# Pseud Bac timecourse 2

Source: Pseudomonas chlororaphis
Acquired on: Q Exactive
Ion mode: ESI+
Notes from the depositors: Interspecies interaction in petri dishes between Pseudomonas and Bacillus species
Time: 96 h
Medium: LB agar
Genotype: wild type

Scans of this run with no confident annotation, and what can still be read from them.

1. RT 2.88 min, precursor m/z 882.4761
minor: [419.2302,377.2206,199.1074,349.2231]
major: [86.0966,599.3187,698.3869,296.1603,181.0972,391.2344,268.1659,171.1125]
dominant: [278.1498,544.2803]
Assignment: By mass alone: 86.0966 C5H12N+. No formula scored well. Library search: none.

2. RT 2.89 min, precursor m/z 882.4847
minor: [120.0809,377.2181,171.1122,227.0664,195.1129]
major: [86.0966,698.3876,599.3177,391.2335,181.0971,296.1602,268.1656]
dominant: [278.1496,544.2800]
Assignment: By mass alone: 120.0809 C8H10N+, 86.0966 C5H12N+. No formula scored well. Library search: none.

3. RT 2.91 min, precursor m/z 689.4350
trace: [206.1287 [C11H16N3O+]]
minor: [439.2912,178.1339 [C10H16N3+],183.1491 [C10H19N2O+],461.2868 [C23H37N6O4+],211.1440 [C11H19N2O2+],138.0661 [C6H8N3O+],86.0965 [C5H12N+]]
major: [251.1501,110.0713 [C5H8N3+],223.1554 [C11H19N4O+],689.4348 [C34H57N8O7+ (precursor)]]
dominant: [229.1547 [C11H21N2O3+]]
Assignment: [M+H]+ of C34H56N8O7; a weak lead is CC(C)CC(NC(=O)C1CCCN1C(=O)C(CC(C)C)NC(=O)C1CCCN1C(=O)C(CC(C)C)NC(=O)C(N)Cc1cnc[nH]1)C(=O)O or something close to it.
Possible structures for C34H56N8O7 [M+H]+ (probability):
  CC(C)CC(NC(=O)C1CCCN1C(=O)C(CC(C)C)NC(=O)C1CCCN1C(=O)C(CC(C)C)NC(=O)C(N)Cc1cnc[nH]1)C(=O)O, p=0.31
  CC(C)CC(N)C(=O)NC(Cc1cnc[nH]1)C(=O)NC(CC(C)C)C(=O)N1CCCC1C(=O)NC(CC(C)C)C(=O)N1CCCC1C(=O)O, p=0.04
  something else, p=0.65

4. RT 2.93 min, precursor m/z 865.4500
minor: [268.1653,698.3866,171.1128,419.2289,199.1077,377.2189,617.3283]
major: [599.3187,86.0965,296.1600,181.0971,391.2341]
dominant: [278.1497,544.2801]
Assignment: By mass alone: 171.1128 C8H15N2O2+, 86.0965 C5H12N+. No formula scored well. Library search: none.

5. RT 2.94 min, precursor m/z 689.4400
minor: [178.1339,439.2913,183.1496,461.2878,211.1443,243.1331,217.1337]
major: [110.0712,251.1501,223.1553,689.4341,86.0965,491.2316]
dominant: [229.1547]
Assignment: By mass alone: 110.0712 C5H8N3+, 86.0965 C5H12N+. No formula scored well. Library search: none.

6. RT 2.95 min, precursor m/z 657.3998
trace: [459.2608,86.0966,98.0600,169.1338]
minor: [199.1442 [C10H19N2O2+],171.1490 [C9H19N2O+],126.0550 [C6H8NO2+],197.1285 [C10H17N2O2+]]
dominant: [360.1919 [C19H26N3O4+],263.1389 [C14H19N2O3+]]
Assignment: Likely CC(C)C(N)C(=O)NC(C(=O)NC(C(=O)N1CCCC1C(=O)N1CCCC1C(=O)NC(Cc1ccccc1)C(=O)O)C(C)C)C(C)C or a close isomer (C34H52N6O7, [M+H]+). Likely class: Polypeptides.
Possible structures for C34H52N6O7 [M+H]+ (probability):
  CC(C)C(N)C(=O)NC(C(=O)NC(C(=O)N1CCCC1C(=O)N1CCCC1C(=O)NC(Cc1ccccc1)C(=O)O)C(C)C)C(C)C, p=0.72
  something else, p=0.28

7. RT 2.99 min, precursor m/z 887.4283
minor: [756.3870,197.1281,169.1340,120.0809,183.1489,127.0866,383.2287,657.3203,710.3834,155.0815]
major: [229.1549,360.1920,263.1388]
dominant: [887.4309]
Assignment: By mass alone: 169.1340 C9H17N2O+, 155.0815 C7H11N2O2+, 127.0866 C6H11N2O+, 120.0809 C8H10N+. No formula scored well. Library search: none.

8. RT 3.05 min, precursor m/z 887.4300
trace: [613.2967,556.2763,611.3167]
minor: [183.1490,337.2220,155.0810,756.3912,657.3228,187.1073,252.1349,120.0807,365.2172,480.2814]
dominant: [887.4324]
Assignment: By mass alone: 120.0807 C8H10N+. No formula scored well. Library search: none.

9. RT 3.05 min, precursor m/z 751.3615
major: [751.3701 [C38H51N6O10+ (precursor)],197.1281 [C10H17N2O2+],120.0810 [C8H10N+],181.0973 [C9H13N2O2+],360.1916 [C19H26N3O4+],461.2371]
dominant: [169.1336 [C9H17N2O+],263.1387 [C14H19N2O3+],233.1287 [C13H17N2O2+],489.2354 [C24H33N4O7+],166.0860 [C9H12NO2+],261.1230 [C14H17N2O3+],136.0757 [C8H10NO+],326.1717 [C15H24N3O5+]]
Assignment: Likely CC(C)C(NC(=O)C1CCCN1C(=O)C(N)Cc1ccc(O)cc1)C(=O)NC(CCC(=O)O)C(=O)N1CCCC1C(=O)NC(Cc1ccccc1)C(=O)O or a close isomer (C38H50N6O10, [M+H]+). Likely class: Carboxylic acids and derivatives.
Possible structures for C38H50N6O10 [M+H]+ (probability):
  CC(C)C(NC(=O)C1CCCN1C(=O)C(N)Cc1ccc(O)cc1)C(=O)NC(CCC(=O)O)C(=O)N1CCCC1C(=O)NC(Cc1ccccc1)C(=O)O, p=0.79
  something else, p=0.21

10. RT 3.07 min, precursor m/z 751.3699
minor: [209.0925 [C10H13N2O3+],360.1924 [C19H26N3O4+]]
major: [166.0862 [C9H12NO2+],751.3608 [C38H51N6O10+ (precursor)],120.0809 [C8H10N+],461.2383]
dominant: [169.1335 [C9H17N2O+],261.1231 [C14H17N2O3+],233.1285 [C13H17N2O2+],326.1703 [C15H24N3O5+],136.0756 [C8H10NO+],197.1292 [C10H17N2O2+],263.1386 [C14H19N2O3+],489.2369]
Assignment: Likely CC(C)C(NC(=O)C1CCCN1C(=O)C(N)Cc1ccc(O)cc1)C(=O)NC(CCC(=O)O)C(=O)N1CCCC1C(=O)NC(Cc1ccccc1)C(=O)O or a close isomer (C38H50N6O10, [M+H]+).
Possible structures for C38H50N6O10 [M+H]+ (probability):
  CC(C)C(NC(=O)C1CCCN1C(=O)C(N)Cc1ccc(O)cc1)C(=O)NC(CCC(=O)O)C(=O)N1CCCC1C(=O)NC(Cc1ccccc1)C(=O)O, p=0.78
  something else, p=0.22

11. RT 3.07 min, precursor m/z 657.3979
trace: [446.8990,171.1492 [C9H19N2O+]]
minor: [380.1614 [C21H22N3O4+],147.0762 [C5H11N2O3+],229.1551 [C11H21N2O3+],199.1444 [C10H19N2O2+],211.1430,120.0808 [C8H10N+],183.1488 [C10H19N2O+]]
major: [227.1182 [C14H15N2O+]]
dominant: [360.1920 [C19H26N3O4+],263.1392 [C14H19N2O3+],255.1128 [C15H15N2O2+],283.1066]
Assignment: [M+H]+ of C34H52N6O7; a weak lead is CC(C)C(N)C(=O)NC(C(=O)NC(C(=O)N1CCCC1C(=O)N1CCCC1C(=O)NC(Cc1ccccc1)C(=O)O)C(C)C)C(C)C or something close to it. This scan alone may not settle the call.
Possible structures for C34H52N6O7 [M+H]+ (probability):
  CC(C)C(N)C(=O)NC(C(=O)NC(C(=O)N1CCCC1C(=O)N1CCCC1C(=O)NC(Cc1ccccc1)C(=O)O)C(C)C)C(C)C, p=0.63
  something else, p=0.37

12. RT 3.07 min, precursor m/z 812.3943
trace: [602.2568,439.1965,536.2427,405.2124,229.1556,596.3394,360.1954,750.6732,638.5799,208.9109]
minor: [292.1281]
major: [699.3101 [C35H44N6NaO8+]]
dominant: [812.3958 [C41H55N7NaO9+ (precursor)]]
Assignment: [M+Na]+ of C41H55N7O9; a weak lead is CCC(C)C(NC(=O)C1CCCN1C(=O)CNC(=O)C1CCCN1C(=O)C(Cc1ccccc1)NC(=O)C1CCCN1C(=O)C(N)Cc1ccc(O)cc1)C(=O)O or something close to it.
Possible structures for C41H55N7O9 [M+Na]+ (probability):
  CCC(C)C(NC(=O)C1CCCN1C(=O)CNC(=O)C1CCCN1C(=O)C(Cc1ccccc1)NC(=O)C1CCCN1C(=O)C(N)Cc1ccc(O)cc1)C(=O)O, p=0.52
  CC(C)CC(NC(=O)C1CCCN1C(=O)CNC(=O)C1CCCN1C(=O)C(Cc1ccccc1)NC(=O)C1CCCN1C(=O)C(N)Cc1ccc(O)cc1)C(=O)O (in silico), p=0.04
  something else, p=0.44

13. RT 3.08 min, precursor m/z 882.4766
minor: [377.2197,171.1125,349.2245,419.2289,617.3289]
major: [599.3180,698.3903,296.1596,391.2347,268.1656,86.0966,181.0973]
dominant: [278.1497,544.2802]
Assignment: By mass alone: 86.0966 C5H12N+. No formula scored well. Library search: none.

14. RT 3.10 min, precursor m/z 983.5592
trace: [624.3713,126.0550 [C6H8NO2+],310.1394 [C14H20N3O5+],525.3024]
minor: [606.3572,212.1028 [C9H14N3O3+],395.2651,381.2132,184.1078 [C8H14N3O2+]]
major: [263.1385 [C14H19N2O3+],197.1284 [C10H17N2O2+],169.1336 [C9H17N2O+],296.1962 [C15H26N3O3+]]
dominant: [360.1918]
Assignment: Ion C48H75N10O12+, likely [M+H]+ of C48H74N10O12; structure open.

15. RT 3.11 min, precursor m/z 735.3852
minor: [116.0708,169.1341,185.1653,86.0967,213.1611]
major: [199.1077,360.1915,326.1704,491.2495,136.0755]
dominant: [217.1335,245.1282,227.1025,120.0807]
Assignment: By mass alone: 169.1341 C9H17N2O+, 120.0807 C8H10N+, 116.0708 C5H10NO2+, 86.0967 C5H12N+. No formula scored well. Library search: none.

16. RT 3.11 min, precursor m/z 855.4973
minor: [169.1334 [C9H17N2O+],296.1964 [C15H26N3O3+],199.1075 [C9H15N2O3+],280.1651 [C14H22N3O3+],478.3024,171.1127 [C8H15N2O2+],369.2491,468.3181]
major: [298.1756 [C14H24N3O4+],397.2445,197.1283 [C10H17N2O2+],496.3124]
dominant: [360.1917,263.1388 [C14H19N2O3+]]
Assignment: [M+H]+ of C43H66N8O10; a weak lead is CC(C)C(NC(=O)C(NC(=O)C1CCCN1C(=O)C(N)C(C)O)C(C)C)C(=O)NC(C(=O)N1CCCC1C(=O)N1CCCC1C(=O)NC(Cc1ccccc1)C(=O)O)C(C)C or something close to it. Likely class: Polypeptides.
Possible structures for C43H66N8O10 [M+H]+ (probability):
  CC(C)C(NC(=O)C(NC(=O)C1CCCN1C(=O)C(N)C(C)O)C(C)C)C(=O)NC(C(=O)N1CCCC1C(=O)N1CCCC1C(=O)NC(Cc1ccccc1)C(=O)O)C(C)C, p=0.64
  something else, p=0.36

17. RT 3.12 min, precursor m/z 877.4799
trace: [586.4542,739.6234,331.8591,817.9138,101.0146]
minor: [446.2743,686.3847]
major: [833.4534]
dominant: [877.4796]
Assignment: [M+Na]+ of C43H66N8O10; a weak lead is CC(C)C(NC(=O)C(NC(=O)C1CCCN1C(=O)C(N)C(C)O)C(C)C)C(=O)NC(C(=O)N1CCCC1C(=O)N1CCCC1C(=O)NC(Cc1ccccc1)C(=O)O)C(C)C or something close to it.
Possible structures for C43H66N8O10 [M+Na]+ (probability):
  CC(C)C(NC(=O)C(NC(=O)C1CCCN1C(=O)C(N)C(C)O)C(C)C)C(=O)NC(C(=O)N1CCCC1C(=O)N1CCCC1C(=O)NC(Cc1ccccc1)C(=O)O)C(C)C, p=0.29
  something else, p=0.71

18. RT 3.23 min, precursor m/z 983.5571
trace: [197.1285 [C10H17N2O2+],607.3456,292.1291 [C14H18N3O4+],195.1128,126.0549]
minor: [169.1335 [C9H17N2O+],409.2080,508.2767,381.2132,310.1385]
major: [263.1389 [C14H19N2O3+]]
dominant: [360.1918]
Assignment: Ion C48H75N10O12+, likely [M+H]+ of C48H74N10O12; structure open. This scan alone may not settle the call.

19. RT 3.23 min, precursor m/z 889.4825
minor: [235.1442 [C13H19N2O2+],127.0865 [C6H11N2O+],263.1401 [C14H19N2O3+],136.0758 [C8H10NO+],245.1288 [C14H17N2O2+],337.2245 [C17H29N4O3+],120.0810 [C8H10N+],183.1496 [C10H19N2O+]]
major: [155.0816 [C7H11N2O2+],217.1337 [C13H17N2O+],286.1762,627.3530]
dominant: [229.1547 [C11H21N2O3+],383.2289]
Assignment: [M+H]+ of C46H64N8O10; a weak lead is CCC(C)C(NC(=O)C1CCCN1C(=O)CNC(=O)C1CCCN1C(=O)C(Cc1ccccc1)NC(=O)C1CCCN1C(=O)C(Cc1ccc(O)cc1)NC(=O)C(N)C(C)C)C(=O)O or something close to it.
Possible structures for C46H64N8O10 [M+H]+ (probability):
  CCC(C)C(NC(=O)C1CCCN1C(=O)CNC(=O)C1CCCN1C(=O)C(Cc1ccccc1)NC(=O)C1CCCN1C(=O)C(Cc1ccc(O)cc1)NC(=O)C(N)C(C)C)C(=O)O, p=0.37
  CCC(C)C(NC(=O)C1CCCN1C(=O)CNC(=O)C1CCCN1C(=O)C(Cc1ccccc1)NC(=O)C1CCCN1C(=O)C(NC(=O)C(N)Cc1ccc(O)cc1)C(C)C)C(=O)O (in silico), p=0.03
  something else, p=0.60

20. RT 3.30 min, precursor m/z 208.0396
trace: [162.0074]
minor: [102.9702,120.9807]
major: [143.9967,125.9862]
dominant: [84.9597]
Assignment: Probably not a sample metabolite as such: calcium adduct ion, CaC7H10N3O2+.

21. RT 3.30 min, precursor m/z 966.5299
trace: [197.1282 [C10H17N2O2+],126.0550,195.1131,98.0601]
minor: [169.1335 [C9H17N2O+],409.2079,508.2760,381.2126,310.1389 [C14H20N3O5+],292.1286 [C14H18N3O4+]]
major: [263.1388 [C14H19N2O3+]]
dominant: [360.1917]
Assignment: Ion C48H72N9O12+, likely [M+H]+ of C48H71N9O12; structure open.

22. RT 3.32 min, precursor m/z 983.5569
trace: [310.1390 [C14H20N3O5+],197.1281 [C10H17N2O2+]]
minor: [508.2766,169.1330 [C9H17N2O+],381.2155,409.2068]
major: [263.1390 [C14H19N2O3+]]
dominant: [360.1917]
Assignment: Ion formula probably C48H75N10O12+. This ion alone may not settle the call.

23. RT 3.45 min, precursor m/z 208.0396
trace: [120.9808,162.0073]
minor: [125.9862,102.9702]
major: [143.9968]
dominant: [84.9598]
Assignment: Probably not a sample metabolite as such: calcium adduct ion, CaC7H10N3O2+.

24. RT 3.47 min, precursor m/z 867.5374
trace: [279.1709 [C15H23N2O3+],572.3420,339.7799,327.8077,159.0916]
minor: [120.0808 [C8H10N+],245.1284 [C14H17N2O2+],376.2238,98.0601 [C5H8NO+]]
major: [296.1966 [C15H26N3O3+],169.1336 [C9H17N2O+],217.1329 [C13H17N2O+]]
dominant: [473.2758,197.1283 [C10H17N2O2+]]
Assignment: Ion formula probably C45H71N8O9+.

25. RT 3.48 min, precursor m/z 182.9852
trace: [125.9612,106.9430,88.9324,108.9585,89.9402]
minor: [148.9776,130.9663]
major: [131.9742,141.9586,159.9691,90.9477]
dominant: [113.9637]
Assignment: Likely inorganic or metal-containing ion.

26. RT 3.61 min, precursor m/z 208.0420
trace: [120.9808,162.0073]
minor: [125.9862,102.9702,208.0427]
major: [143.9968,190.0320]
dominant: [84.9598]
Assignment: The ion is C10H10NO2S+. Possibly formed in the source. Some main peaks are unassigned, so the spectrum may be mixed.

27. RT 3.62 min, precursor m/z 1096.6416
trace: [360.1924,342.1803 [C19H24N3O3+]]
minor: [169.1336 [C9H17N2O+],217.1339 [C13H17N2O+],409.2090,120.0808 [C8H10N+],376.2234,245.1284 [C14H17N2O2+],381.2133,508.2760,279.1696 [C15H23N2O3+],310.1397,126.0549 [C6H8NO2+]]
dominant: [473.2759]
Assignment: Ion formula probably C54H86N11O13+.

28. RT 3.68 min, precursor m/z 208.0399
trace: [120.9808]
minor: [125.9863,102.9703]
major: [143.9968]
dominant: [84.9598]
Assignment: Probably not a sample metabolite as such: calcium adduct ion, CaC7H10N3O2+.

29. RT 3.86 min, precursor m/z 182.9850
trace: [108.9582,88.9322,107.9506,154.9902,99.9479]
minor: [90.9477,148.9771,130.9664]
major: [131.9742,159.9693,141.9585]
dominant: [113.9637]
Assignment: Likely inorganic or metal-containing ion.
